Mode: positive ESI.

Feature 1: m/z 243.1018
61.0401 [6%]
72.0811 [9%]
73.0399 [7%]
86.0967 [6%]
93.0701 [10%] C7H9+
105.0703 [9%] C8H9+
107.0494 [49%] C7H7O+
107.0857 [9%] C8H11+
109.0650 [9%] C7H9O+
109.1014 [7%]
111.0443 [7%] C6H7O2+
113.0601 [10%] C6H9O2+
121.1015 [13%]
123.0443 [100%] C7H7O2+
123.0807 [19%] C8H11O+
126.1280 [7%]
129.8805 [6%]
133.0652 [87%] C9H9O+
134.0686 [10%]
137.0966 [8%]
139.0481 [6%]
139.1124 [9%]
157.8952 [7%]
163.1120 [7%]
165.0913 [5%]
165.1638 [10%]
167.1072 [25%]
168.0746 [6%]
169.0862 [31%]
170.0604 [53%]
182.8466 [7%]
198.1857 [10%]
200.1656 [7%]
206.9523 [6%]
209.1175 [12%]
213.1968 [11%]
Which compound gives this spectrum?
Tentatively Equol, Oc1ccc(C2COc3cc(O)ccc3C2)cc1 (C15H14O3, [M+H]+). RT = 3.9 min.
Structure candidates for C15H14O3 [M+H]+, most likely first: Equol, Oc1ccc(C2COc3cc(O)ccc3C2)cc1, p=0.66; 7,4'-Dihydroxyflavan, Oc1ccc(C2CCc3ccc(O)cc3O2)cc1, p=0.18; none of these, p=0.16

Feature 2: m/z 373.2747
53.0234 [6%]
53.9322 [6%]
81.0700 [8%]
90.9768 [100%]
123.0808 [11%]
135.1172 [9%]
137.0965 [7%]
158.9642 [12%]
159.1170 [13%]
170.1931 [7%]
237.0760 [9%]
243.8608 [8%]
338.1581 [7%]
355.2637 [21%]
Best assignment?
Best ion formula, uncertain: C24H37O3+. Some main peaks are unassigned, so the spectrum may be mixed. RT = 4.9 min

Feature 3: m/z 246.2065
62.0605 [7%] C2H8NO+
73.0288 [9%] C3H5O2+
86.0602 [8%] C4H8NO+
86.0967 [4%] C5H12N+
88.0395 [5%] C3H6NO2+
91.8903 [7%]
102.0552 [9%] C4H8NO2+
102.0916 [55%] C5H12NO+
103.0949 [4%]
114.0552 [11%] C5H8NO2+
116.0709 [3%] C5H10NO2+
123.1171 [4%] C9H15+
129.0912 [3%] C7H13O2+
132.0660 [58%] C5H10NO3+
133.0694 [4%]
160.0607 [80%]
161.0640 [3%]
188.0794 [6%]
200.1291 [4%]
246.2067 [100%] C13H28NO3+ precursor
Identity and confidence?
Composition C13H28NO3+; not identified further. A better scan would help confirm this. RT = 1.1 min

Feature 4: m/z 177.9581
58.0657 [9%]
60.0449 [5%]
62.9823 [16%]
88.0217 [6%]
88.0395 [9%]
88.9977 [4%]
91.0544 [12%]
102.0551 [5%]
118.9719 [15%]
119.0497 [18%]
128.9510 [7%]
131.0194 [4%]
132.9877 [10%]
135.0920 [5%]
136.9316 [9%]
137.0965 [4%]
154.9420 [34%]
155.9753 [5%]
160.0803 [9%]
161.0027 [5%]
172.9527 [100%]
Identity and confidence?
Likely inorganic or metal-containing ion. RT = 0.8 min

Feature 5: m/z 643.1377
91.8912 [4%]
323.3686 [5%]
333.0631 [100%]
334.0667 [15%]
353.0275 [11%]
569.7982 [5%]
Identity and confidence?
[2M+Na]+ of C12H14N4O4S, probably Sulfadimethoxine, COc1cc(NS(=O)(=O)c2ccc(N)cc2)nc(OC)n1. Class: Benzene and substituted derivatives. This ion alone may not settle the call. RT = 4.4 min

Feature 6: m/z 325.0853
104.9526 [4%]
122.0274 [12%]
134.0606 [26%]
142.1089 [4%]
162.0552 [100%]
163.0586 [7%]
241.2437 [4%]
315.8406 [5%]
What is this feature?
Tentative formulas, best first: C14H17N2O5S+ (49% of fragment height). RT = 3.2 min

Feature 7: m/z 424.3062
90.9767 [16%]
145.1015 [6%] C11H13+
147.1172 [6%] C11H15+
191.1072 [6%] C12H15O2+
197.1331 [5%] C15H17+
213.1643 [9%] C16H21+
220.9348 [11%]
225.1642 [4%] C17H21+
227.1432 [6%] C16H19O+
231.1743 [8%] C16H23O+
243.1384 [28%]
245.1541 [7%]
253.1590 [6%]
271.1698 [8%]
285.1849 [5%]
307.2424 [31%] C23H31+
308.2458 [6%]
317.2271 [7%]
335.2369 [28%] C24H31O+
336.2412 [5%]
353.2479 [100%] C24H33O2+
354.2513 [24%]
371.2582 [37%] C24H35O3+
372.2621 [8%]
389.2689 [41%] C24H37O4+
390.2724 [9%]
407.2796 [16%] C24H39O5+
408.2844 [5%]
What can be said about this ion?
[M+NH4]+ of C24H38O5, probably 3-alpha-7-beta-12-keto, CC(CCC(=O)O)C1CCC2C3C(O)CC4CC(O)CCC4(C)C3CC(=O)C12C. Class: Steroids and steroid derivatives. RT = 5.0 min.
Structure candidates for C24H38O5 [M+NH4]+, most likely first: 3-alpha-7-beta-12-keto, CC(CCC(=O)O)C1CCC2C3C(O)CC4CC(O)CCC4(C)C3CC(=O)C12C, p=0.80; none of these, p=0.20

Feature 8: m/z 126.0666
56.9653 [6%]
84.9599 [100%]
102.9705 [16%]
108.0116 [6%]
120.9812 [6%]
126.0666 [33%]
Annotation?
Best ion formula, uncertain: C5H8N3O+. May be an in-source fragment. Some main peaks are unassigned, so the spectrum may be mixed. RT = 0.9 min

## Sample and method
Sample origin: Rattus norvegicus
Instrument: Q Exactive
Sex: female
Dataset: Nicotine Feeding Response Metabolomics
